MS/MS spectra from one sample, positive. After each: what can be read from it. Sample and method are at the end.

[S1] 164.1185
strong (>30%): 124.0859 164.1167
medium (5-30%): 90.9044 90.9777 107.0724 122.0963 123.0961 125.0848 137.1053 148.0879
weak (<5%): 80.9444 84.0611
Ion C9H14N3+, likely [M+H]+ of C9H13N3; structure open. Eluted at 612 s.
Annotated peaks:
- 122.0963 C8H12N+ loss of CH2N2
- 124.0859 C6H10N3+ loss of C3H4
- 148.0879 C8H10N3+ loss of CH4
- 164.1167 C9H14N3+ precursor

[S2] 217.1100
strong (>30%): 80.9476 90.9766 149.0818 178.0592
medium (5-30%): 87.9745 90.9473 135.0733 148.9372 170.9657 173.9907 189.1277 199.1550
Reads as inorganic or metal-containing ion. A better scan would help confirm this. Eluted at 612 s.

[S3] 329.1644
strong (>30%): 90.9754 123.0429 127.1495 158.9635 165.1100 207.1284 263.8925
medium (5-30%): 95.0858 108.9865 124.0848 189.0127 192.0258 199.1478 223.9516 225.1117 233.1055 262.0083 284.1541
Fragments with one fitting formula: 127.1495 C9H19+, 95.0858 C7H11+. Eluted at 612 s.

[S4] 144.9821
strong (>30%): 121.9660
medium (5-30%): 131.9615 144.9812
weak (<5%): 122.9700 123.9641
Reads as inorganic or metal-containing ion. Eluted at 613 s.

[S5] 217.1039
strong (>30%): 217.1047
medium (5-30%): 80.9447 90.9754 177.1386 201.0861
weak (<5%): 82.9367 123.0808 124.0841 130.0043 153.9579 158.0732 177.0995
Reads as inorganic or metal-containing ion. A better scan would help confirm this. Eluted at 614 s.

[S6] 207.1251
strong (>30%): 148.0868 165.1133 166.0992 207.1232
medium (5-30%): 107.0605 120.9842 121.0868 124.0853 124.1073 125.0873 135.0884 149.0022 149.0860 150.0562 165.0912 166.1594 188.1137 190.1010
Ion formula probably C10H15N4O+. A better scan would help confirm this. Eluted at 615 s.

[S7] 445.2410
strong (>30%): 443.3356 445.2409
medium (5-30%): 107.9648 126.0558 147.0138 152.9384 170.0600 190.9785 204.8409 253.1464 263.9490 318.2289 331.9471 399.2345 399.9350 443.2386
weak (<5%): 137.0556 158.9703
Losses from the precursor: CH2O2 to 399.2345. Fragments with one fitting formula: 126.0558 C6H8NO2+. Eluted at 621 s.

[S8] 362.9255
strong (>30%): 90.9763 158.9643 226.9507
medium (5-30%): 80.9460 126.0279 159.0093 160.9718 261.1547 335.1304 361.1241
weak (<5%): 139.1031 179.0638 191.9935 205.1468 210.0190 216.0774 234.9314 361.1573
Reads as inorganic or metal-containing ion. Eluted at 622 s.

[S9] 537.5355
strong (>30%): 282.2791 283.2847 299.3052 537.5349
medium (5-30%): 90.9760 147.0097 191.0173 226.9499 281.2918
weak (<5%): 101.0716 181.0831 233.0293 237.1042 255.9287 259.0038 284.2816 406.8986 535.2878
[M+H]+ of C34H68N2O2; a weak lead is N-[2-(hexadecanoylamino)ethyl]hexadecanamide, CCCCCCCCCCCCCCCC(=O)NCCNC(=O)CCCCCCCCCCCCCCC or something close to it. Class: Fatty Acyls. Eluted at 622 s.
Annotated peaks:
- 101.0716 C4H9N2O+
- 282.2791 C18H36NO+
- 299.3052 C18H39N2O+
- 537.5349 C34H69N2O2+ precursor
Candidates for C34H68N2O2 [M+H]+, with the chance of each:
- N-[2-(hexadecanoylamino)ethyl]hexadecanamide, CCCCCCCCCCCCCCCC(=O)NCCNC(=O)CCCCCCCCCCCCCCC (66%)
- not listed (34%)

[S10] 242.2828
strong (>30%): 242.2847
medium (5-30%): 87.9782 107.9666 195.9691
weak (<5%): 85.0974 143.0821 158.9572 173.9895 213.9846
Ion formula probably C16H36N+. A better scan would help confirm this. Eluted at 622 s.

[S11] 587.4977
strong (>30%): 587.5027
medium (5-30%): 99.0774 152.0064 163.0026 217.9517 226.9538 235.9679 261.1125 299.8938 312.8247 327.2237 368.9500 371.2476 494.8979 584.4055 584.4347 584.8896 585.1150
Ion formula probably C36H68NaO4+. This ion alone may not settle the call. Eluted at 627 s.

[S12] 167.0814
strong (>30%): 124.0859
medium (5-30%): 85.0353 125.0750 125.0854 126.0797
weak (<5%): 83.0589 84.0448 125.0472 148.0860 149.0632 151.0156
Ion formula probably C8H11N2O2+. The call may need more than this one scan. Some main peaks are unassigned, so the spectrum may be mixed. Eluted at 627 s.

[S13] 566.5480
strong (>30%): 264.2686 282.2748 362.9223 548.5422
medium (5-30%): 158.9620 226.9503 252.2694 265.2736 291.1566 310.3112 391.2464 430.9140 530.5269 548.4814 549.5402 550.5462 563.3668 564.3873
Ion C36H72NO3+, likely [M+H]+ of C36H71NO3; structure open. Eluted at 627 s.
Annotated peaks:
- 252.2694 C17H34N+
- 264.2686 C18H34N+
- 310.3112 C20H40NO+
- 530.5269 C36H68NO+ loss of 2 H2O
- 548.5422 C36H70NO2+ loss of H2O

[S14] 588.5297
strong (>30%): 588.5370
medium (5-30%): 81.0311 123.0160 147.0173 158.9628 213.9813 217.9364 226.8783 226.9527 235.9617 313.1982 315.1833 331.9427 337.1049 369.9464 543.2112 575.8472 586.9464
Composition C36H71NNaO3+; not identified further. This ion alone may not settle the call. Eluted at 628 s.

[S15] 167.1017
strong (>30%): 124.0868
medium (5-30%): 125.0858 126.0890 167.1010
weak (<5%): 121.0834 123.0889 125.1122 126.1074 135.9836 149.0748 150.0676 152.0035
Ion C8H12N3O+, likely [M+H]+ of C8H11N3O; structure open. The selected precursor is its M+1 isotope peak. Eluted at 630 s.

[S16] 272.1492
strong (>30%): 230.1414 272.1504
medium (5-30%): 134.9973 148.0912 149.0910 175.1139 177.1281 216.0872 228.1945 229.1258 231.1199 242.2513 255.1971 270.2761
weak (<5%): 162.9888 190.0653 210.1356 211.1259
Losses from the precursor: C4H8 to 216.0872. Fragments with one fitting formula: 149.0910 C5H13N2O3+. Eluted at 630 s.

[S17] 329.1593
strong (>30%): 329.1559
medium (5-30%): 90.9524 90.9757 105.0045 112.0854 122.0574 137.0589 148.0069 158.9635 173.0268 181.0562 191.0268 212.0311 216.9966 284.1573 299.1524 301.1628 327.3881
Losses from the precursor: CO to 301.1628. Eluted at 631 s.

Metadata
Species: Homo sapiens
Acquired on: impact
Extract: ethanol-water (9:1)
Method: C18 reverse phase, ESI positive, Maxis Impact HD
Time: day 18
Clinical group: healthy
Material: feces
Dataset: Malawi Legume Study
